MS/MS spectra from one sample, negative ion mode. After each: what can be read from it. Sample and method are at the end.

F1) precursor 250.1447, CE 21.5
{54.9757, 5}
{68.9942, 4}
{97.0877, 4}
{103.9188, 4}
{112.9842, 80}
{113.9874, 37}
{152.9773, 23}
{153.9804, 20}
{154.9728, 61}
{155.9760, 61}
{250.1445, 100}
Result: Likely inorganic or metal-containing ion. The spectrum may be mixed. Retention time: 29.0 min.

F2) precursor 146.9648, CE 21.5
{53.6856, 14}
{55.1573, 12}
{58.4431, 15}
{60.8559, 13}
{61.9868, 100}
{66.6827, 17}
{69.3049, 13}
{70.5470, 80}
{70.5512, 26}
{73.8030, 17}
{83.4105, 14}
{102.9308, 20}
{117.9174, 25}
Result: Likely inorganic or metal-containing ion. Retention time: 29.0 min.

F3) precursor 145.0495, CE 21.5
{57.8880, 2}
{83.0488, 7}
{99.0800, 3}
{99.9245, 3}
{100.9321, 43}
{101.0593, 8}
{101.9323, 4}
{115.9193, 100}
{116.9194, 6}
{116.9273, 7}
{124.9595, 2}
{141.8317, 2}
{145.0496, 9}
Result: Likely inorganic or metal-containing ion. The spectrum may be mixed. Retention time: 29.0 min.

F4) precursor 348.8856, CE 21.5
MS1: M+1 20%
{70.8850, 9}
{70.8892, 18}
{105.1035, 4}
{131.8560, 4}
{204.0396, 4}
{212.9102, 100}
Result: Likely inorganic or metal-containing ion. This scan alone may not settle the call. Retention time: 29.0 min.

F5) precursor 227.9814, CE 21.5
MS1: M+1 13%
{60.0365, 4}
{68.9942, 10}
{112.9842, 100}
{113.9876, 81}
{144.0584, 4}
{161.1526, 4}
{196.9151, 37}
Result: Likely inorganic or metal-containing ion. Retention time: 29.0 min.

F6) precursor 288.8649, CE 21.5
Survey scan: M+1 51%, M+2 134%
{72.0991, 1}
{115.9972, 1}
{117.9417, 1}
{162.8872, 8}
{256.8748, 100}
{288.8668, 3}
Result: Likely inorganic or metal-containing ion. Retention time: 29.1 min.

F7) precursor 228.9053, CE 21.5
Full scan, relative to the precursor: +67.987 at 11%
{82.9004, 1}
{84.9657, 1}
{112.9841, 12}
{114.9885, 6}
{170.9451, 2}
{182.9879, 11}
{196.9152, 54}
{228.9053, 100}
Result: Likely inorganic or metal-containing ion. Retention time: 29.1 min.

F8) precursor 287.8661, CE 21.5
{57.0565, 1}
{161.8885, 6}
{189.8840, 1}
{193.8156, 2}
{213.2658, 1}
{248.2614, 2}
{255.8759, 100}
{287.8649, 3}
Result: Likely inorganic or metal-containing ion. This scan alone may not settle the call. Retention time: 29.1 min.

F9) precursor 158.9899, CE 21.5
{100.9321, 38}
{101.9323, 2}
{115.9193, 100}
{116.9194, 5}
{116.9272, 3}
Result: Likely inorganic or metal-containing ion. The spectrum may be mixed. Retention time: 29.1 min.

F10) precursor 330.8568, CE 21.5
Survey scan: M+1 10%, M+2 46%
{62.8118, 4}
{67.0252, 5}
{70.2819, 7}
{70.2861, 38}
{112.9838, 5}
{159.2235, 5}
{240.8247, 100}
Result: Likely inorganic or metal-containing ion. This scan alone may not settle the call. Retention time: 29.1 min.

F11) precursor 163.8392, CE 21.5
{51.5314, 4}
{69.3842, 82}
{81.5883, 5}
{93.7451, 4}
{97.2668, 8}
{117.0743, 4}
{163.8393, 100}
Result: Likely inorganic or metal-containing ion. This scan alone may not settle the call. Retention time: 29.1 min.

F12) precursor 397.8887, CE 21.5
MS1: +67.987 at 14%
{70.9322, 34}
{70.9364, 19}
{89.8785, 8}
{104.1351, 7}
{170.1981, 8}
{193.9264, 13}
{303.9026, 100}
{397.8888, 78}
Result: Likely inorganic or metal-containing ion. Retention time: 29.1 min.

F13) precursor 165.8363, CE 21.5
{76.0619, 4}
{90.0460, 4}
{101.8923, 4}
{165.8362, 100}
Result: Likely inorganic or metal-containing ion. This scan alone may not settle the call. Retention time: 29.1 min.

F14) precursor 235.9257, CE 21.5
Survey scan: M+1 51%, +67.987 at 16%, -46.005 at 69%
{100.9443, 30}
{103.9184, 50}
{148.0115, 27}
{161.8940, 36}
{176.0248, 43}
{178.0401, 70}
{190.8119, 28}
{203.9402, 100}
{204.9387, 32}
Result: Likely inorganic or metal-containing ion. Retention time: 29.1 min.

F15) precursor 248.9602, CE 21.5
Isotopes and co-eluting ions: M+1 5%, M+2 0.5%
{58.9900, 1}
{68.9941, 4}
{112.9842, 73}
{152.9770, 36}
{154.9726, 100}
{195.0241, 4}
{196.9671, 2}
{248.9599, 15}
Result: Likely inorganic or metal-containing ion. Retention time: 29.1 min.

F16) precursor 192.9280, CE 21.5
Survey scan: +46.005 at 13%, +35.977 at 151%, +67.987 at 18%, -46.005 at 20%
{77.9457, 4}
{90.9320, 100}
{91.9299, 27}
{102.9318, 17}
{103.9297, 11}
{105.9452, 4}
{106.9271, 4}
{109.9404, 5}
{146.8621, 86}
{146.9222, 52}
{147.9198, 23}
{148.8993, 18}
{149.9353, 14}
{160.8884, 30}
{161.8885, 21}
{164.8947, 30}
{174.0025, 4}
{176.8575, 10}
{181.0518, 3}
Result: Likely inorganic or metal-containing ion. Retention time: 29.1 min.

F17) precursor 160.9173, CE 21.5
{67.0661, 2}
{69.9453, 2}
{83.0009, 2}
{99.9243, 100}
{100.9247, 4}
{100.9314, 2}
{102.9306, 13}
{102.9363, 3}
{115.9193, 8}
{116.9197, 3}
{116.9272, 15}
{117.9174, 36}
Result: Likely inorganic or metal-containing ion. The spectrum may be mixed. Retention time: 29.1 min.

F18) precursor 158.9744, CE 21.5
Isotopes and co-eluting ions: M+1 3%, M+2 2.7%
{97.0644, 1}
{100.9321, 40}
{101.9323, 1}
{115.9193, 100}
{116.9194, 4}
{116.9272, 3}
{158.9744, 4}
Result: Likely inorganic or metal-containing ion. Retention time: 29.1 min.

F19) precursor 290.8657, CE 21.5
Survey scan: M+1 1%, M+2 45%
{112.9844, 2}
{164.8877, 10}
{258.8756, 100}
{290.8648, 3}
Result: Likely inorganic or metal-containing ion. This scan alone may not settle the call. Retention time: 29.1 min.

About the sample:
Sample origin: Solanum lycopersicum
Instrument: Thermo Q Exactive Plus Orbitrap
Sample: treatment: hypoxia (48 h waterlogging); material: roots; extract: isopropanol/chloroform/methanol lipid extraction; method: C30 reversed phase, negative mode; strain: Moneymaker; chromatography: Reversed phase; Thermo Accucore C30 (150 x 2.1mm,2.6um)
Study: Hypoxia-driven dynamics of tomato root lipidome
